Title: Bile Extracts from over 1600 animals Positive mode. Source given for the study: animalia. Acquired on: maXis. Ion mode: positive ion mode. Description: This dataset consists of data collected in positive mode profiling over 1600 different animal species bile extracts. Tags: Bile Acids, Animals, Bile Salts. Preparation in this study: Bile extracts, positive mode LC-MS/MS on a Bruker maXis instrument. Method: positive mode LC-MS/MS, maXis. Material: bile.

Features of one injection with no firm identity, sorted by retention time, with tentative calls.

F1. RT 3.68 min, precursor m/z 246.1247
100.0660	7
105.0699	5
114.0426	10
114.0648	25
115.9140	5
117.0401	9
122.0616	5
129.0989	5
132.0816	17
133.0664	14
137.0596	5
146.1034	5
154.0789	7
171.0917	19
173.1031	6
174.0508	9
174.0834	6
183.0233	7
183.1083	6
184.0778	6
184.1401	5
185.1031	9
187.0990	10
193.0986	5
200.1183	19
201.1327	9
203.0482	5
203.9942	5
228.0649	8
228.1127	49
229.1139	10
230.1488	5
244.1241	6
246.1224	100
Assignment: Mass differences fit CH2O2 to 200.1183, C2H5NO2 to 171.0917, C6H10O4 to 100.0660. Fragments with one fitting formula: 132.0816 C9H10N+, 114.0648 C4H8N3O+, 105.0699 C8H9+. Tentative formulas, best first: C13H16N3O2+ 0.38. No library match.

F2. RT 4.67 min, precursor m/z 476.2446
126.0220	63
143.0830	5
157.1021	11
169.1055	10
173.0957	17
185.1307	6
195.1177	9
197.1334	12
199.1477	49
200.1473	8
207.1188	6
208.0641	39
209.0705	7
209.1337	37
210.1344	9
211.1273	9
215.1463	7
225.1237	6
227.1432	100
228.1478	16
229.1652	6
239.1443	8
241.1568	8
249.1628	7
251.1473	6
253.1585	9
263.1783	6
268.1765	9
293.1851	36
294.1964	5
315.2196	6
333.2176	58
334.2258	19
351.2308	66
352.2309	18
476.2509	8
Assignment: Main product ions: 351.2308 C24H31O2+, 227.1432 C16H19O+. Ion formula probably C26H38NO5S+. Estimated probability 0.88.

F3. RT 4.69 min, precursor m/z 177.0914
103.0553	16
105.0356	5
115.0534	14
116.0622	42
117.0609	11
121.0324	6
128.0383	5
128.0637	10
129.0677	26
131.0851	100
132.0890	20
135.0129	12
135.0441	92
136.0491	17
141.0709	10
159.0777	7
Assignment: Mass differences fit 2 H2O to 141.0709, C3H6 to 135.0441, CH2O2 to 131.0851. Fragments: 141.0709 C11H9+, 135.0441 C8H7O2+, 131.0851 C10H11+, 115.0534 C9H7+, 103.0553 C8H7+. Likely formula C11H12O2 ([M+H]+, ion C11H13O2+). Estimated probability 0.80.
